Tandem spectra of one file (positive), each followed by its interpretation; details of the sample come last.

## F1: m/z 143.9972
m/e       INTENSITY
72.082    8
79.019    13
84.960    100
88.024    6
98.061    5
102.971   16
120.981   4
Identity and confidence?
Reads as calcium adduct ion (CaC3H6NO3+). Eluted at 4.4 min.

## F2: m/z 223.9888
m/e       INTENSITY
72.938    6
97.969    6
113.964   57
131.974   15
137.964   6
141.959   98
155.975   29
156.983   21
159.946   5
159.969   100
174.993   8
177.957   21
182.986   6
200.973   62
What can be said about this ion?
Likely inorganic or metal-containing ion. Eluted at 4.4 min.

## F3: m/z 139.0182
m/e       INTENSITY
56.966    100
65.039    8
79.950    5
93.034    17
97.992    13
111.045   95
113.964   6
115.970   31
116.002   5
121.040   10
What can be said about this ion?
Unassigned. Eluted at 4.4 min.

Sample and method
Organism: Piper methysticum
Acquired on: Q Exactive
Sample metadata: strain: Honokane; material: stem
Title: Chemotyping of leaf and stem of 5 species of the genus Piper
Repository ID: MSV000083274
